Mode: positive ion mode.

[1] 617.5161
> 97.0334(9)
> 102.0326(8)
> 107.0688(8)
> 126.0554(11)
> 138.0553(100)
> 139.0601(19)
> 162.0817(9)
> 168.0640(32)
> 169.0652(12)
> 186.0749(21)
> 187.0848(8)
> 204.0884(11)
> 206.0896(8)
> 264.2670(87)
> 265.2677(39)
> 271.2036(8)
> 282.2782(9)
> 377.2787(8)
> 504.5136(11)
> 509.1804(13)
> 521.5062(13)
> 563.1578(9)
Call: By mass alone: 138.0553 C7H8NO2+, 126.0554 C6H8NO2+, 107.0688 C4H11O3+. Retention time: 8.9 min.

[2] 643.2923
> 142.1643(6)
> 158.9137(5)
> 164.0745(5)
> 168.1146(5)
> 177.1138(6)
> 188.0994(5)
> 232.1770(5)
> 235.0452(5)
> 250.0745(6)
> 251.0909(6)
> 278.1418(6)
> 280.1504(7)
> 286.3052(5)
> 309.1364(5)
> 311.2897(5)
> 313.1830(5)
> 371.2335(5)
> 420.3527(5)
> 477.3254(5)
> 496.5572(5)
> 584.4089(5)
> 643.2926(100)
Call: Tentative composition C33H50NaO7P2+. This ion alone may not settle the call. Retention time: 9.0 min.

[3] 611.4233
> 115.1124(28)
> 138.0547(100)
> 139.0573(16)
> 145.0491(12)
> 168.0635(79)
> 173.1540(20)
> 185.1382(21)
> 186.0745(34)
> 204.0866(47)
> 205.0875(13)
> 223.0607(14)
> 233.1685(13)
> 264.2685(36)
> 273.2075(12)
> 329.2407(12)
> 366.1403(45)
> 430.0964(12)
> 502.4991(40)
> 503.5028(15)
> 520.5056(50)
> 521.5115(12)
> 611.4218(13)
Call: Tentative composition C33H59N2O8+. (p = 0.58). Retention time: 9.1 min.
Fragment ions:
  115.1124: C7H15O+
  138.0547: C7H8NO2+
  145.0491: C6H9O4+
  173.1540: C10H21O2+
  186.0745: C8H12NO4+
  204.0866: C8H14NO5+
  223.0607: C11H11O5+
  264.2685: C18H34N+
  273.2075: C18H27NO+•
  329.2407: C17H33N2O4+
  611.4218: C33H59N2O8+ precursor

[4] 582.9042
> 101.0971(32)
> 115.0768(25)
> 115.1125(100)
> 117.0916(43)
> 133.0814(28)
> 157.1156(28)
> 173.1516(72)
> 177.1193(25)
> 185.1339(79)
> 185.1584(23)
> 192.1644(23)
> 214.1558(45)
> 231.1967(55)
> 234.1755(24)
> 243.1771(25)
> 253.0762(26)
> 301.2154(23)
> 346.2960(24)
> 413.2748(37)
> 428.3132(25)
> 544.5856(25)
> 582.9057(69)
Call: By mass alone: 117.0916 C6H13O2+, 115.1125 C7H15O+. Retention time: 9.1 min.

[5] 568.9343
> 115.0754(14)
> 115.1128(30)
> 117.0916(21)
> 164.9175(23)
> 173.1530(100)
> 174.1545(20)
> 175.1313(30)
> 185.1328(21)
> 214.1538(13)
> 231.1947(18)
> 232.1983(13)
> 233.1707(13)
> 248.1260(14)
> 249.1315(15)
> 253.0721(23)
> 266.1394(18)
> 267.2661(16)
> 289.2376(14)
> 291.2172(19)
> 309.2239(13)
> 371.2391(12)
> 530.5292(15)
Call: By mass alone: 117.0916 C6H13O2+, 115.0754 C6H11O2+. Retention time: 9.1 min.

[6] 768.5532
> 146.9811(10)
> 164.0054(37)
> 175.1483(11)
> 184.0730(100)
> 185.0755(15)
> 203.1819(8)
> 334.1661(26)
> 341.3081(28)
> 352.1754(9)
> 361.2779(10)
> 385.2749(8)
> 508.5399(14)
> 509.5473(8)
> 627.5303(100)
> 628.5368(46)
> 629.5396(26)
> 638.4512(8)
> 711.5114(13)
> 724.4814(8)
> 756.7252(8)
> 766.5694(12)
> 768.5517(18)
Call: Tentative composition C43H79NO8P+. (p = 0.84). Retention time: 9.7 min.
Fragment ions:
  175.1483: C13H19+
  184.0730: C5H15NO4P+
  334.1661: C19H27O3P+•
  341.3081: C24H39N+•
  508.5399: C34H70NO+
  627.5303: C41H71O4+ loss of C2H8NO4P
  628.5368: C37H75NO4P+ loss of C6H4O4
  638.4512: C36H65NO6P+ loss of C7H14O2
  768.5517: C43H79NO8P+ precursor

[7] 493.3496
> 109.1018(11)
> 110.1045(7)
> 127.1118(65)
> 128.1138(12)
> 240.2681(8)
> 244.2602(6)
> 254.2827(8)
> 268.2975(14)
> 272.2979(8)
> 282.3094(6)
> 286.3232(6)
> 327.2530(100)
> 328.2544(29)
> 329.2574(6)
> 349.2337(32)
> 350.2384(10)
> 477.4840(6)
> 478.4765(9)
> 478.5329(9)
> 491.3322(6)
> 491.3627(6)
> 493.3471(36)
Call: Tentative composition C27H50NaO6+. Retention time: 9.7 min.
Fragment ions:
  109.1018: C8H13+
  127.1118: C8H15O+
  327.2530: C19H35O4+ loss of C8H15NaO2
  349.2337: C19H34NaO4+ loss of C8H16O2
  493.3471: C27H50NaO6+ precursor

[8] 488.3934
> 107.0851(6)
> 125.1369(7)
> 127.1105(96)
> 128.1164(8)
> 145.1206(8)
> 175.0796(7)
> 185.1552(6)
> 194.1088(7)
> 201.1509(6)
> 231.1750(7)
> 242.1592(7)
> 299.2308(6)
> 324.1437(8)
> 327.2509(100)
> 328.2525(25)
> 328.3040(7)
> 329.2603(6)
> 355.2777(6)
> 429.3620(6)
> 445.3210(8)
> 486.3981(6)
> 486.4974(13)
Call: Tentative composition C27H54NO6+. Retention time: 9.7 min.
Fragment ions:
  107.0851: C8H11+
  127.1105: C8H15O+
  145.1206: C8H17O2+
  231.1750: C16H23O+
  327.2509: C19H35O4+ loss of C8H19NO2

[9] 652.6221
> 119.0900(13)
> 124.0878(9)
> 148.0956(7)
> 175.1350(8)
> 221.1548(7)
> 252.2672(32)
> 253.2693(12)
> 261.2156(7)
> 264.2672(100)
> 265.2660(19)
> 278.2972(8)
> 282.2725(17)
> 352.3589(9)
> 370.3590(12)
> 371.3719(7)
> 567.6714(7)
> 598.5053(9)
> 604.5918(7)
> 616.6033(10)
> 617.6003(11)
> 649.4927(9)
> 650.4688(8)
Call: Probably Cer 41:1;O3, C41H81NO4, as [M+H]+. (p = 0.75). Retention time: 10.0 min.
Fragment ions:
  148.0956: C6H14NO3+
  252.2672: C17H34N+
  264.2672: C18H34N+
  616.6033: C41H78NO2+ loss of 2 H2O

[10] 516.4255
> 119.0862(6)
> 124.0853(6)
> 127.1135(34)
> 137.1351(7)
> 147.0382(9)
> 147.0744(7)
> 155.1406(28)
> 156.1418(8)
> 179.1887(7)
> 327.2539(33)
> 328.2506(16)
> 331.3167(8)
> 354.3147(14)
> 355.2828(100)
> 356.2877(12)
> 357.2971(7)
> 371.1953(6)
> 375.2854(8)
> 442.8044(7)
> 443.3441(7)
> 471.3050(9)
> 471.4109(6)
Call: C29H58NO6+; most likely C29H54O6 as [M+NH4]+. No structure assigned. (p = 0.80). Retention time: 10.2 min.
Fragment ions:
  119.0862: C9H11+
  327.2539: C19H35O4+ loss of C10H23NO2
  355.2828: C21H39O4+ loss of C8H19NO2
  357.2971: C21H41O4+ loss of C8H17NO2

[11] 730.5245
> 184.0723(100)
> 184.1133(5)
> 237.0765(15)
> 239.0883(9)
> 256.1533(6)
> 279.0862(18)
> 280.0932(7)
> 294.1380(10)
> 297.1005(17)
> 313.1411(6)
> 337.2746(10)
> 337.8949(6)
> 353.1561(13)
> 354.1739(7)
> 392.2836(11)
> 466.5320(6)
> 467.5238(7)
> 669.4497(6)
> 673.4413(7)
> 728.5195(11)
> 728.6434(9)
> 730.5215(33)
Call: Ranked ion formulas (unconfirmed): C40H76NO8S+ 0.14. Retention time: 10.2 min.

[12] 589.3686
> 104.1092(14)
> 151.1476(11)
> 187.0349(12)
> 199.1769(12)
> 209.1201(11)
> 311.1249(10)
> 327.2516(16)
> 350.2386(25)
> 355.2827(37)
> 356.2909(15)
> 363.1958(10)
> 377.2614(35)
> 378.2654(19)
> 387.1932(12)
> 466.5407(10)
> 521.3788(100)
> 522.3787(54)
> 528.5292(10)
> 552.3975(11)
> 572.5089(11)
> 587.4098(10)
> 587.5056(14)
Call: By mass alone: 151.1476 C11H19+. Retention time: 10.3 min.

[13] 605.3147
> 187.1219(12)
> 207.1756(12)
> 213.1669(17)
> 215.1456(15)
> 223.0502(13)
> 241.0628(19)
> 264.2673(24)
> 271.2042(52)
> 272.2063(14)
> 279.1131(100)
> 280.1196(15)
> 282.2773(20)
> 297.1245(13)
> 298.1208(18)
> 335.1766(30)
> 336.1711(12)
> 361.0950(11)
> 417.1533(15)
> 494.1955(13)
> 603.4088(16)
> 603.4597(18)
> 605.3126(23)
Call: Likely Bis (2,4-di-tert-butylphenyl) pentaerythritol diphosphite, CC(C)(C)c1ccc(OP2OCC3(CO2)COP(Oc2ccc(C(C)(C)C)cc2C(C)(C)C)OC3)c(C(C)(C)C)c1 (C33H50O6P2, [M+H]+). (p = 0.79). Retention time: 10.4 min.
Fragment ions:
  271.2042: C19H27O+
  279.1131: C15H20O3P+
  280.1196: C15H21O3P+•
  335.1766: C19H28O3P+
  336.1711: C22H24O3+•
  361.0950: C15H23O6P2+
  494.1955: C25H36O6P2+•
  605.3126: C33H51O6P2+ precursor
Structure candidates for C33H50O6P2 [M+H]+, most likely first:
  Bis (2,4-di-tert-butylphenyl) pentaerythritol diphosphite, CC(C)(C)c1ccc(OP2OCC3(CO2)COP(Oc2ccc(C(C)(C)C)cc2C(C)(C)C)OC3)c(C(C)(C)C)c1 79%
  something else 21%

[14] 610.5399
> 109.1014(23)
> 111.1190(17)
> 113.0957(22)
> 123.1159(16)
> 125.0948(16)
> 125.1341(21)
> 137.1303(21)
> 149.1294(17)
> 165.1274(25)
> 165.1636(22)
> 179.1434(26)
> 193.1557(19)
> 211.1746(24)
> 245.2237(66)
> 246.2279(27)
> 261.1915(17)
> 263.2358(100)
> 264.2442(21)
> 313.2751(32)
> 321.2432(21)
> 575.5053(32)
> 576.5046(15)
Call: Losses from the precursor: H2O + NH3 to 575.5053. By mass alone: 165.1636 C12H21+, 165.1274 C11H17O+, 123.1159 C9H15+, 109.1014 C8H13+. Retention time: 10.6 min.

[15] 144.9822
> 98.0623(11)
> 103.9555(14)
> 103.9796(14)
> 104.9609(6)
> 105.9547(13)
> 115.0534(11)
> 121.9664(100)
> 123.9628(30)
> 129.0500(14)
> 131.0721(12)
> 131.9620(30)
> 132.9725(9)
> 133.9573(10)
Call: Likely inorganic or metal-containing ion. (p = 0.80). Retention time: 10.7 min.

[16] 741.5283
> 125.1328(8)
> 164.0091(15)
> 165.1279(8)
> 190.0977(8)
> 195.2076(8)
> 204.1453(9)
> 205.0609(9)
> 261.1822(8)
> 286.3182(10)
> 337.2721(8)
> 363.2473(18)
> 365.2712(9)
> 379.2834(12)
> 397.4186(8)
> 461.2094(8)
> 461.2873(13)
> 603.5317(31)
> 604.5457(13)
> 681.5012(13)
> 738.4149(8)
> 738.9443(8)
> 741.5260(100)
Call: By mass alone: 165.1279 C11H17O+, 125.1328 C9H17+. Retention time: 11.1 min.

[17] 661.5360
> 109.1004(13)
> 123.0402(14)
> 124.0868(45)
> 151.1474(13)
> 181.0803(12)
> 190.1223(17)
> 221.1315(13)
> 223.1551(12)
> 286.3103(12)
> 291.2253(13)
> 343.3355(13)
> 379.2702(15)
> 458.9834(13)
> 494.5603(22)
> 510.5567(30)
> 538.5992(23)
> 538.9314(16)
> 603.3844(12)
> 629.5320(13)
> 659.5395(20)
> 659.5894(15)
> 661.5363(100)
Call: By mass alone: 151.1474 C11H19+, 109.1004 C8H13+. Retention time: 11.1 min.

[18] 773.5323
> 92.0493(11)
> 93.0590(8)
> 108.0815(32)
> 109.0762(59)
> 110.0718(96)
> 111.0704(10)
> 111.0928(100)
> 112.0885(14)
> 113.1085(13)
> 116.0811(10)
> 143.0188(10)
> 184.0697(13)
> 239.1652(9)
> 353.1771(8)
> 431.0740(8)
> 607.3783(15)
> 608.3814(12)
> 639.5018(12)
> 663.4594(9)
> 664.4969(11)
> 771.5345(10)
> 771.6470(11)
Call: By mass alone: 109.0762 C6H9N2+, 108.0815 C7H10N+, 92.0493 C6H6N+. Retention time: 11.3 min.

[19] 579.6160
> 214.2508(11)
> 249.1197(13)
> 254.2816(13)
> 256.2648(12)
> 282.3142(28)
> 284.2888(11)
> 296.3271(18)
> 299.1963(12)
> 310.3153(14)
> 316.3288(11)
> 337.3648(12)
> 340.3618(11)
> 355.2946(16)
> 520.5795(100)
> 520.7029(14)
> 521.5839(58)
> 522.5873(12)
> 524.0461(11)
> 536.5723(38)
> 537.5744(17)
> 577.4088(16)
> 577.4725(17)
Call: Ranked ion formulas (unconfirmed): C38H79N2O+ 0.24. Retention time: 11.5 min.

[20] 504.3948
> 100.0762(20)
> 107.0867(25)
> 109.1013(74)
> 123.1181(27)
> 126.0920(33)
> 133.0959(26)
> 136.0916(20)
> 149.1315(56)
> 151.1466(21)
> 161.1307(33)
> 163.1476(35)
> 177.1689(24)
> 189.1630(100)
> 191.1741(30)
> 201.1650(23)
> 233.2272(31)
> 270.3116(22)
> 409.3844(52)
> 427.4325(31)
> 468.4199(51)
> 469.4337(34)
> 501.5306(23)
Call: Losses from the precursor: HCl to 468.4199. By mass alone: 163.1476 C12H19+, 149.1315 C11H17+, 133.0959 C5H13N2O2+, 126.0920 C7H12NO+, 109.1013 C8H13+, 100.0762 C5H10NO+. Retention time: 12.1 min.

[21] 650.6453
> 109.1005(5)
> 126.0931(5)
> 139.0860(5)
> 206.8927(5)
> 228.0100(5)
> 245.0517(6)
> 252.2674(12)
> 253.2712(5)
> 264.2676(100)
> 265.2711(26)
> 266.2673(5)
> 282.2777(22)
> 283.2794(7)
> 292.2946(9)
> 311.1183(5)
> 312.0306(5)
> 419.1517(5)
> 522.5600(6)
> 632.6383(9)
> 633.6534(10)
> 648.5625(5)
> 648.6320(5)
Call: C42H84NO3+; most likely C42H83NO3 as [M+H]+. No structure assigned. A better scan would help confirm this. (p = 0.88). Retention time: 12.2 min.
Fragment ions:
  109.1005: C8H13+
  252.2674: C17H34N+
  264.2676: C18H34N+
  282.2777: C18H36NO+
  522.5600: C35H72NO+ loss of C7H12O2

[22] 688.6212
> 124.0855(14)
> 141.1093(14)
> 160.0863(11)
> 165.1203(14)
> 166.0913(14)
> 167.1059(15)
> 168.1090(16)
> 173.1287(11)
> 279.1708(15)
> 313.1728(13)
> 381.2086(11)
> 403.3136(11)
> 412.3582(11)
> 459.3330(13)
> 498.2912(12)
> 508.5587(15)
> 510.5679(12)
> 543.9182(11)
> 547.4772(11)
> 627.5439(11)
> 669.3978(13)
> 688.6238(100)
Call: Tentative composition C42H83NNaO4+. This ion alone may not settle the call. Retention time: 12.5 min.

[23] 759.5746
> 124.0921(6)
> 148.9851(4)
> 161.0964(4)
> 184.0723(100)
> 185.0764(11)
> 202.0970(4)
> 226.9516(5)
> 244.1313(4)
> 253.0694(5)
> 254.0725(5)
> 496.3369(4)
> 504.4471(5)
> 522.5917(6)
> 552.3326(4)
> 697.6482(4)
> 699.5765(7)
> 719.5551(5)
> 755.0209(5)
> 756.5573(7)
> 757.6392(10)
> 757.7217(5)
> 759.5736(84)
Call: A weak lead: SM 40:6;O2, C45H81N2O6P, [M+H-H2O]+. (p = 0.58). Retention time: 12.7 min.
Fragment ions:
  161.0964: C11H13O+
  184.0723: C5H15NO4P+
  759.5736: C45H80N2O5P+ precursor

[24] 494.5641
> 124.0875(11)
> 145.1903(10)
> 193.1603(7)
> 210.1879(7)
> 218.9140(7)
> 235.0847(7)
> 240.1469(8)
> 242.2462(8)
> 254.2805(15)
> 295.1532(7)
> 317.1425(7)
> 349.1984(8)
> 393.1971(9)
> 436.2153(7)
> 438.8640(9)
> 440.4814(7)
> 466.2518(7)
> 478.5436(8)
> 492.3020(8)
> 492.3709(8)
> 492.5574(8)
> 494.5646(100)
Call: Tentative composition C34H72N+. Retention time: 13.1 min.

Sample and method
Species: Homo sapiens
Instrument: maXis
Study design: Sputum from cystic fibrosis patients was cultured at different pH values (5 to 8.5) to see how pH changes the sputum metabolome. Each patient sample is compared across the pH series, with uncultured sputum and a control series (Con) also included.
Run details: material: cystic fibrosis sputum; treatment: uncultured sputum; clinical group: cystic fibrosis
Data set: WinCF pH Experiment Dec 2015
MassIVE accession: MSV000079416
